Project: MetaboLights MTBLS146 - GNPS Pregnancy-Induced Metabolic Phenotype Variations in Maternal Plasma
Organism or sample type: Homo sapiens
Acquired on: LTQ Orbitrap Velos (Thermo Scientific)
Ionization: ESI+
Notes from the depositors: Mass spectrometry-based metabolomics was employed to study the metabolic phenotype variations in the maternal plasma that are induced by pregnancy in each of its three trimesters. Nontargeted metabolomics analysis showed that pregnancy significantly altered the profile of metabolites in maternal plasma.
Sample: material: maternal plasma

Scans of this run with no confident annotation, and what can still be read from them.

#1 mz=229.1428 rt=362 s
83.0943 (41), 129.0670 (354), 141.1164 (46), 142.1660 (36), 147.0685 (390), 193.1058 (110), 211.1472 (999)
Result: Tentative composition C12H21O4+. This scan alone may not settle the call. Much of the strong signal is not assigned to this ion.

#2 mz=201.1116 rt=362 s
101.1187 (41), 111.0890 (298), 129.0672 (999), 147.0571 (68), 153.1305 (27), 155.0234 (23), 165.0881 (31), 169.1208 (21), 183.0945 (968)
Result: Tentative composition C10H17O4+. This scan alone may not settle the call. Much of the strong signal is not assigned to this ion.

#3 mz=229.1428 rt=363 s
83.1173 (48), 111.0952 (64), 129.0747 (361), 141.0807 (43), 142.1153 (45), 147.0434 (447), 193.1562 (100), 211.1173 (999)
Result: Composition C12H21O4+; not identified further. This scan alone may not settle the call. Much of the strong signal is not assigned to this ion.

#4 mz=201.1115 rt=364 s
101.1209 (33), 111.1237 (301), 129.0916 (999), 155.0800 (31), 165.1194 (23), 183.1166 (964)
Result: Tentative composition C10H17O4+. This scan alone may not settle the call. Much of the strong signal is not assigned to this ion.

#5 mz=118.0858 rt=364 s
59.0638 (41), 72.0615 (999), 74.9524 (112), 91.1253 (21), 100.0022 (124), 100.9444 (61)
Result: Tentative composition C5H12NO2+. This scan alone may not settle the call. Much of the strong signal is not assigned to this ion.

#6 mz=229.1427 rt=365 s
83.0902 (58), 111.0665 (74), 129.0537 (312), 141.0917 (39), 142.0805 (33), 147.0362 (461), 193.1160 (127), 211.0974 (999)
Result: Tentative composition C12H21O4+. This scan alone may not settle the call. Much of the strong signal is not assigned to this ion.

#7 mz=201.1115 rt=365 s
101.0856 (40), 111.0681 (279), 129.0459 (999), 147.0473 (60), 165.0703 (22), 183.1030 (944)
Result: Tentative composition C10H17O4+. This scan alone may not settle the call. Much of the strong signal is not assigned to this ion.

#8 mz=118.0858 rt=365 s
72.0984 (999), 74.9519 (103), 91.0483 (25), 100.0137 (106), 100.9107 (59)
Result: Tentative composition C5H12NO2+. This scan alone may not settle the call. Much of the strong signal is not assigned to this ion.

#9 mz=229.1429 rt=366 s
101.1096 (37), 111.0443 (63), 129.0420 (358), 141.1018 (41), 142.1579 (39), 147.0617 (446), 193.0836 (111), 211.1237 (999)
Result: Tentative composition C12H21O4+. This scan alone may not settle the call. Much of the strong signal is not assigned to this ion.

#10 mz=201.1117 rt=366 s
101.0662 (39), 111.1173 (295, C8H15+ (C2H2O4 lost)), 129.0551 (963, C6H9O3+ (C4H8O lost)), 147.0834 (76), 155.0609 (25), 165.0598 (28), 183.0891 (999)
Result: Tentative composition C10H17O4+. This scan alone may not settle the call. Confidence 0.75.

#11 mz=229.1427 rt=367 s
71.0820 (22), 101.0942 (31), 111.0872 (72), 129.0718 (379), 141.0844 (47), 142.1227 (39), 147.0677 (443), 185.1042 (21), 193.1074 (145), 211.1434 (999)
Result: Tentative composition C12H21O4+. This scan alone may not settle the call. Much of the strong signal is not assigned to this ion.

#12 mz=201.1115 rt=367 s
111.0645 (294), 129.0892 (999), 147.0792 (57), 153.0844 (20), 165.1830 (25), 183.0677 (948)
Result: Tentative composition C10H17O4+. This scan alone may not settle the call. Much of the strong signal is not assigned to this ion.

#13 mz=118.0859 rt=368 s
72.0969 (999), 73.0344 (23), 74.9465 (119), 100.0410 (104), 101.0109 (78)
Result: Tentative composition C5H12NO2+. Much of the strong signal is not assigned to this ion.

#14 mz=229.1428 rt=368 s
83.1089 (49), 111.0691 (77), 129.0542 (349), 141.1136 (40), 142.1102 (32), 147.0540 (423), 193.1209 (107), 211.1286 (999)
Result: Tentative composition C12H21O4+. This scan alone may not settle the call.

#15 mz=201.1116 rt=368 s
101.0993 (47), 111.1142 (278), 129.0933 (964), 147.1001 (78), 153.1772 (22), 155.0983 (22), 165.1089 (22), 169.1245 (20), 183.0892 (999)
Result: Tentative composition C10H17O4+. This scan alone may not settle the call. Much of the strong signal is not assigned to this ion.

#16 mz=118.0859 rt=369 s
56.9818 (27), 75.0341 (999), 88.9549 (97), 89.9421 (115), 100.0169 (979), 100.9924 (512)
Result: Tentative composition C5H12NO2+. Much of the strong signal is not assigned to this ion.

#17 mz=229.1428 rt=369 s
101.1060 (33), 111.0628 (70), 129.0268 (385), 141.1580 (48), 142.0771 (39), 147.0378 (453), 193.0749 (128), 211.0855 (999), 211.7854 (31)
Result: Tentative composition C12H21O4+. This scan alone may not settle the call. Much of the strong signal is not assigned to this ion.

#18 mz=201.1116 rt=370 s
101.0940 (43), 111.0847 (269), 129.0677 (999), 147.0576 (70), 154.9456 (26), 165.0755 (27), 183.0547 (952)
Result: Tentative composition C10H17O4+. This scan alone may not settle the call. Much of the strong signal is not assigned to this ion.

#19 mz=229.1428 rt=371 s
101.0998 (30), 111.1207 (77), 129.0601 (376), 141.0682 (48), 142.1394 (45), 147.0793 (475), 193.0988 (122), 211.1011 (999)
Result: Tentative composition C12H21O4+. This scan alone may not settle the call. Much of the strong signal is not assigned to this ion.

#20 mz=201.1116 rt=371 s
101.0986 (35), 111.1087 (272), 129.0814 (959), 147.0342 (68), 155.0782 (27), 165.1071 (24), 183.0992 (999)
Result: Tentative composition C10H17O4+. This scan alone may not settle the call. Much of the strong signal is not assigned to this ion.

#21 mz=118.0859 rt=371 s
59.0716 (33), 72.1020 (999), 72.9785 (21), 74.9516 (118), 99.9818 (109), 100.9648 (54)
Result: Tentative composition C5H12NO2+. Much of the strong signal is not assigned to this ion.

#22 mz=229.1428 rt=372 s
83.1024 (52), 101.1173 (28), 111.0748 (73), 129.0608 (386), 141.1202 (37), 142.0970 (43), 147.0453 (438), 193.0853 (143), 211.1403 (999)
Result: Composition C12H21O4+; not identified further. This scan alone may not settle the call. Much of the strong signal is not assigned to this ion.

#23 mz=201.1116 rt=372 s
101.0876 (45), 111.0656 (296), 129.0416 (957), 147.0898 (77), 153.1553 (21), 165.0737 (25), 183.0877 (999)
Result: Tentative composition C10H17O4+. This scan alone may not settle the call. Much of the strong signal is not assigned to this ion.

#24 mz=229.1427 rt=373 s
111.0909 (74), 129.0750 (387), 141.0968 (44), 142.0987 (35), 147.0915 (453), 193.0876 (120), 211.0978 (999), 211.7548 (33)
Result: Tentative composition C12H21O4+. This scan alone may not settle the call. Much of the strong signal is not assigned to this ion.

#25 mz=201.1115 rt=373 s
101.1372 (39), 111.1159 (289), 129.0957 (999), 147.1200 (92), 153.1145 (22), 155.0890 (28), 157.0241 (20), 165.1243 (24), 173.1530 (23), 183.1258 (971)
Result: Tentative composition C10H17O4+. This scan alone may not settle the call. Much of the strong signal is not assigned to this ion.
